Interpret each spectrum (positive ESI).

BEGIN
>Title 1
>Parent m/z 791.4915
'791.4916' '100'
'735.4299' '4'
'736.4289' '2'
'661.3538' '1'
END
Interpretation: Tentative composition C42H72NaO12+. A better scan would help confirm this. RT 430 s.
Annotated peaks: 791.4916 C42H72NaO12+ precursor; 735.4299 C38H64NaO12+ (loss of C4H8); 661.3538 C34H54NaO11+

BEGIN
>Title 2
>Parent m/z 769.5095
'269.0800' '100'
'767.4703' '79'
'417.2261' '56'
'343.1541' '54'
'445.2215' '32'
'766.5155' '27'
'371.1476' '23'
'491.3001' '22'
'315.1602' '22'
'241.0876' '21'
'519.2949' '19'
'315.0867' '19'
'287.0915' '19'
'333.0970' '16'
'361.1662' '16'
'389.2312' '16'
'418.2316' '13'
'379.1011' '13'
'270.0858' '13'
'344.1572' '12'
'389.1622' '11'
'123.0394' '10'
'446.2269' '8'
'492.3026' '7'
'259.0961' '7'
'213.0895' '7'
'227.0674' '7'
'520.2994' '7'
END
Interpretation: Tentative composition C42H73O12+. This ion alone may not settle the call. RT 431 s.
Annotated peaks: 491.3001 C28H43O7+; 417.2261 C24H33O6+; 389.2312 C23H33O5+; 389.1622 C14H29O12+; 379.1011 C18H19O9+; 371.1476 C21H23O6+; 343.1541 C20H23O5+; 333.0970 C17H17O7+; 315.0867 C17H15O6+; 287.0915 C16H15O5+; 269.0800 C16H13O4+; 259.0961 C15H15O4+; 213.0895 C14H13O2+

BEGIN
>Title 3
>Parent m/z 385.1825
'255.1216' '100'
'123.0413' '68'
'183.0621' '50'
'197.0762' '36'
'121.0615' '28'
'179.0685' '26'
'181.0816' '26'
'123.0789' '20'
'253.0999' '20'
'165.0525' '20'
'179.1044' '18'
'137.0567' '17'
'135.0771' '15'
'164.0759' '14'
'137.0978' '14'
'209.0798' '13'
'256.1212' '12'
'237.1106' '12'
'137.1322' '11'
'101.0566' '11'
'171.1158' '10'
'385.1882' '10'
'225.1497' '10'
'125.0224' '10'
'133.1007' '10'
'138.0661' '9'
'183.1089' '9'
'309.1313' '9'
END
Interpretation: Tentative composition C17H30NaO8+. RT 431 s.
Annotated peaks: 255.1216 C13H19O5+; 209.0798 C11H13O4+; 183.0621 C7H12NaO4+; 179.1044 C9H16NaO2+; 171.1158 C13H15+; 165.0525 C7H10NaO3+; 137.1322 C10H17+; 137.0567 C6H10NaO2+; 135.0771 C7H12NaO+; 133.1007 C10H13+; 125.0224 C6H5O3+; 123.0413 C5H8NaO2+; 121.0615 C6H10NaO+

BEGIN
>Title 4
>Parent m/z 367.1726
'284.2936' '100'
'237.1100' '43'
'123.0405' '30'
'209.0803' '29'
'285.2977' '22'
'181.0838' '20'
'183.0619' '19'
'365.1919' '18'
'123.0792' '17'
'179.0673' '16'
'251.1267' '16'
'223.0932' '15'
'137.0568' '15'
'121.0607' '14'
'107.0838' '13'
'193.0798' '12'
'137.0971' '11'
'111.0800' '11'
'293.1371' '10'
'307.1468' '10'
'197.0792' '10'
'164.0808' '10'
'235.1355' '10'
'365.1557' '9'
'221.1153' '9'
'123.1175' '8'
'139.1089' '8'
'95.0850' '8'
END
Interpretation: Tentative composition C17H28NaO7+. The call may need more than this one scan. RT 435 s.
Annotated peaks: 293.1371 C16H21O5+ (loss of CH7NaO2); 251.1267 C14H19O4+; 237.1100 C11H18NaO4+; 223.0932 C10H16NaO4+; 221.1153 C11H18NaO3+; 209.0803 C11H13O4+; 197.0792 C10H13O4+; 183.0619 C7H12NaO4+; 181.0838 C8H14NaO3+; 179.0673 C8H12NaO3+; 139.1089 C7H16NaO+; 137.0568 C6H10NaO2+; 123.1175 C9H15+; 123.0405 C5H8NaO2+; 111.0800 C7H11O+; 95.0850 C7H11+

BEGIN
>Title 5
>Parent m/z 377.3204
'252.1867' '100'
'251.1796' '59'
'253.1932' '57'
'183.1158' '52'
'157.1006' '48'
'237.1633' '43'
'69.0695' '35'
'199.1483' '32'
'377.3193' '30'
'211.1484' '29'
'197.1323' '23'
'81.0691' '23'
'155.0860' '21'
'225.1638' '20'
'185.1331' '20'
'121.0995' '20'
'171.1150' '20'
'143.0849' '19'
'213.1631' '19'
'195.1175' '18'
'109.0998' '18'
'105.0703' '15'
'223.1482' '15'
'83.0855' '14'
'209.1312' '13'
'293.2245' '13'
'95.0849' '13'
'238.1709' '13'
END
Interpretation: Tentative composition C28H41+. RT 438 s.
Possible structures (probability): CC(C)C(C)C=CC(C)C1CC=C2C3=C(CCC21C)C1(C)CCC(O)CC1=CC3 as [M+H-H2O]+ (0.08); CC(C)C(C)C=CC(C)C1CCC2C3=CC=C4C=CCCC4(C)C3=CCC21C as [M+H]+ (0.07); something else (0.85)
Annotated peaks: 377.3193 C28H41+ precursor; 293.2245 C22H29+ (loss of C6H12); 253.1932 C19H25+; 252.1867 C19H24+•; 251.1796 C19H23+; 238.1709 C18H22+•; 237.1633 C18H21+; 225.1638 C17H21+; 223.1482 C17H19+; 213.1631 C16H21+; 211.1484 C16H19+; 209.1312 C16H17+; 199.1483 C15H19+; 197.1323 C15H17+; 183.1158 C14H15+; 157.1006 C12H13+; 155.0860 C12H11+; 143.0849 C11H11+; 105.0703 C8H9+; 95.0849 C7H11+; 83.0855 C6H11+; 81.0691 C6H9+; 69.0695 C5H9+

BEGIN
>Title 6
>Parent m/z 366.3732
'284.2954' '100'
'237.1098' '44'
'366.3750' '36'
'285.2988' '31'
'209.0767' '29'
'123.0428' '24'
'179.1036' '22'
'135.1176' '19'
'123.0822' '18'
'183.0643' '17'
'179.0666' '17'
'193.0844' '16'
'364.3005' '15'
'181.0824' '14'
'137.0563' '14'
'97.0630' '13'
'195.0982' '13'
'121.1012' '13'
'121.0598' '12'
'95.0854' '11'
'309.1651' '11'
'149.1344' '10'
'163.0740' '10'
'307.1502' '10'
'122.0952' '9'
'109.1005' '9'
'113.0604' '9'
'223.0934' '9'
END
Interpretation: C24H48NO+; most likely C24H47NO as [M+H]+. No structure assigned. Some main peaks are unassigned, so the spectrum may be mixed. RT 439 s.

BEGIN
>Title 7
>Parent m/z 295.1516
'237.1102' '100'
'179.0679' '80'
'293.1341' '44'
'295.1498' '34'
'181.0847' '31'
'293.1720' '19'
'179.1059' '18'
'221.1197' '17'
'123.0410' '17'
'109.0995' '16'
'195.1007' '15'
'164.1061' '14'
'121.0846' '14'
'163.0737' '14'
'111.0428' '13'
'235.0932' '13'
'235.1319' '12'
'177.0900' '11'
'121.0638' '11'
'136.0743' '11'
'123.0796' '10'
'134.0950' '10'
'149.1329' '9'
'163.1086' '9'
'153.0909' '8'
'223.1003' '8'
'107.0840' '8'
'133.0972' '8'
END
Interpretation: Tentative composition C14H24NaO5+. A better scan would help confirm this. RT 441 s.
Possible structures for C14H24O5 [M+Na]+ (probability): 1,2-bis[(4S)-2,2-dimethyl-1,3-dioxolan-4-yl]but-3-en-2-ol, C=CC(O)(CC1COC(C)(C)O1)C1COC(C)(C)O1 (0.12); something else (0.88)
Annotated peaks: 295.1498 C14H24NaO5+ precursor; 235.1319 C14H19O3+ (loss of H5NaO2); 235.0932 C11H16NaO4+ (loss of C3H8O); 195.1007 C11H15O3+; 181.0847 C10H13O3+; 179.1059 C11H15O2+; 179.0679 C8H12NaO3+; 177.0900 C11H13O2+; 163.1086 C9H16NaO+; 153.0909 C9H13O2+; 149.1329 C11H17+; 123.0410 C5H8NaO2+; 121.0638 C8H9O+; 111.0428 C6H7O2+

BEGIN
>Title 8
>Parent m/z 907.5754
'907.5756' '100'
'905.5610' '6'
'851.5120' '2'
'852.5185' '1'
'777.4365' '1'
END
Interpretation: Tentative composition C48H84NaO14+. A better scan would help confirm this. RT 444 s.

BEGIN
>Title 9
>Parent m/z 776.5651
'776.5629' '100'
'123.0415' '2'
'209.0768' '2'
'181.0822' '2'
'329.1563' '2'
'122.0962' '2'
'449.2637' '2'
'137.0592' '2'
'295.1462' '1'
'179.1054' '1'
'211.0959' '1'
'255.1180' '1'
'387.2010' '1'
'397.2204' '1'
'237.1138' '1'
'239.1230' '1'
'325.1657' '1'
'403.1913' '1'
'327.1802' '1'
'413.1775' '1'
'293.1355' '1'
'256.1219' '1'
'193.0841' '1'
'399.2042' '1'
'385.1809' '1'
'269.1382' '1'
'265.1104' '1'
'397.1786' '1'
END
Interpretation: Probably HexCer 37:3;O3, C43H79NO9, as [M+Na]+. This ion alone may not settle the call. RT 447 s.
Annotated peaks: 776.5629 C43H79NNaO9+ precursor; 387.2010 C19H31O8+; 329.1563 C14H26NaO7+; 327.1802 C17H27O6+; 293.1355 C14H22NaO5+; 269.1382 C14H21O5+; 265.1104 C17H15NO2+•; 237.1138 C16H15NO+•; 211.0959 C11H15O4+; 209.0768 C9H14NaO4+; 193.0841 C9H14NaO3+; 181.0822 C8H14NaO3+; 179.1054 C11H15O2+; 137.0592 C8H9O2+; 123.0415 C5H8NaO2+; 122.0962 C8H12N+

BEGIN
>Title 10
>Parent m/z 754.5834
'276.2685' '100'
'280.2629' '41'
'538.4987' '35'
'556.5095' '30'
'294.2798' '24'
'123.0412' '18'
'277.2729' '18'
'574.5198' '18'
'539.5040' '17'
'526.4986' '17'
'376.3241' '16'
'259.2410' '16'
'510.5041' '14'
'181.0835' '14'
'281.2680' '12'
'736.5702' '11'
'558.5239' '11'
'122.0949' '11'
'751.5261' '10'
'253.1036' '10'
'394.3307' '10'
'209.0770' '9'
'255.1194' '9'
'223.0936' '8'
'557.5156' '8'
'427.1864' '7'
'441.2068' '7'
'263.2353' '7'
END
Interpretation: C43H80NO9+; most likely C43H79NO9 as [M+H]+. No structure assigned. RT 448 s.
Annotated peaks: 736.5702 C43H78NO8+ (loss of H2O); 574.5198 C37H68NO3+; 558.5239 C37H68NO2+; 556.5095 C37H66NO2+; 526.4986 C36H64NO+; 510.5041 C36H64N+; 394.3307 C24H44NO3+; 294.2798 C19H36NO+; 280.2629 C18H34NO+; 276.2685 C19H34N+; 263.2353 C18H31O+; 259.2410 C19H31+

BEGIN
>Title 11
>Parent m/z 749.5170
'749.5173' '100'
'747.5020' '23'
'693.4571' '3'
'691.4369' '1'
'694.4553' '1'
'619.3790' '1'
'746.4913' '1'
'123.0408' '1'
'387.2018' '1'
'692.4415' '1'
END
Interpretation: Candidate ion formulas, none certain: C41H74NaO10+ 0.18; C43H73O10+ 0.13. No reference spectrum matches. RT 457 s.

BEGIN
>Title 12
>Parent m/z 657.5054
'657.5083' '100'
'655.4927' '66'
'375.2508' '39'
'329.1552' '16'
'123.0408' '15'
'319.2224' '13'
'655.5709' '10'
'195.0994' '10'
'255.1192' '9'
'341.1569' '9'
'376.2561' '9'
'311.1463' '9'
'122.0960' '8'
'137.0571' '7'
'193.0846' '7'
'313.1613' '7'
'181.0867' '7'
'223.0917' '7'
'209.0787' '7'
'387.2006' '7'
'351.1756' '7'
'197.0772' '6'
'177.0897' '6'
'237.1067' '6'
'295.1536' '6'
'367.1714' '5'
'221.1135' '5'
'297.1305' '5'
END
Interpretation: The ion is C39H70NaO6+. RT 458 s.

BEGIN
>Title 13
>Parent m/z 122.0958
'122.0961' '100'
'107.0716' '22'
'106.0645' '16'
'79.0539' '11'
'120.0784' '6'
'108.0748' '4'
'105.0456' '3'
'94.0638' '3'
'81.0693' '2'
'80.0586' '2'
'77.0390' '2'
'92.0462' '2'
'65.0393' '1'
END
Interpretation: The ion is C8H12N+. A better scan would help confirm this. RT 462 s.

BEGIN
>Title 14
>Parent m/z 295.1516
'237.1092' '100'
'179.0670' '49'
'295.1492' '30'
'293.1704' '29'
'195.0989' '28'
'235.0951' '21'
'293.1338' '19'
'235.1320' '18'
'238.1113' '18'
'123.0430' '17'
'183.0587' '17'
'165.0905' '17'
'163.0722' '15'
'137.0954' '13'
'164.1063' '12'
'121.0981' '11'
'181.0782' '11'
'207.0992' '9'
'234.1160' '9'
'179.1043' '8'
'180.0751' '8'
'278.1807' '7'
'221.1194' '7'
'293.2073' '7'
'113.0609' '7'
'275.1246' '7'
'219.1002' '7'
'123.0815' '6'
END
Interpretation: C14H24NaO5+; most likely C14H24O5 as [M+Na]+. No structure assigned. A better scan would help confirm this. RT 463 s.
Annotated peaks: 295.1492 C14H24NaO5+ precursor; 237.1092 C11H18NaO4+ (loss of C3H6O); 235.1320 C14H19O3+ (loss of H5NaO2); 207.0992 C10H16NaO3+ (loss of C4H8O2); 195.0989 C9H16NaO3+; 179.1043 C9H16NaO2+; 179.0670 C8H12NaO3+; 165.0905 C10H13O2+; 163.0722 C8H12NaO2+; 137.0954 C9H13O+; 123.0430 C7H7O2+

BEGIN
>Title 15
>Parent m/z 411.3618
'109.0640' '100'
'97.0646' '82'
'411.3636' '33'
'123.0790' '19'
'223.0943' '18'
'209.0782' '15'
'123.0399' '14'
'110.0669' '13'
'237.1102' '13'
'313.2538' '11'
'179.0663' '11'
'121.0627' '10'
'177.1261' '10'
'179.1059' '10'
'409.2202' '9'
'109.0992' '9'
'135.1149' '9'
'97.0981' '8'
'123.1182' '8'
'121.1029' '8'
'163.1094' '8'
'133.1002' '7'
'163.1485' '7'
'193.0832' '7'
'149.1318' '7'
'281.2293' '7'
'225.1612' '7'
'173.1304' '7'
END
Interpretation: Tentative composition C29H47O+. RT 466 s.
Possible structures for C29H46O [M+H]+ (probability): Stigmasta-4,22-dien-3-one, CCC(C=CC(C)C1CCC2C3CCC4=CC(=O)CCC4(C)C3CCC12C)C(C)C (0.15); CC(C)=C(C)CCC(C)C1CCC2C3C(C)CC4=CC(=O)CCC4(C)C3CCC12C (0.05); C=C(CCC(C)C1CCC2C3CCC4=CC(=O)CCC4(C)C3CCC12C)C(C)(C)C (0.04); CCC(=CCC(C)C)C(C)C1CCC2C3CCC4=CC(=O)CCC4(C)C3CCC12C (0.04); C=C(C)C(C)(C)CCC(C)C1CCC2C3CCC4=CC(=O)CCC4(C)C3CCC12C (0.03); something else (0.69)
Annotated peaks: 411.3636 C29H47O+ precursor; 177.1261 C12H17O+; 163.1485 C12H19+; 149.1318 C11H17+; 133.1002 C10H13+; 109.0640 C7H9O+; 97.0646 C6H9O+

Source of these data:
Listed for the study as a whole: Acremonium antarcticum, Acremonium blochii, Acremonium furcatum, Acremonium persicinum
Mass spectrometer: impact HD
Preparation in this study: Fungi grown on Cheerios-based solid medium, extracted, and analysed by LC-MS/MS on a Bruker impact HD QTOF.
Material: fungal culture extract
Medium: Cheerios-based medium
Title: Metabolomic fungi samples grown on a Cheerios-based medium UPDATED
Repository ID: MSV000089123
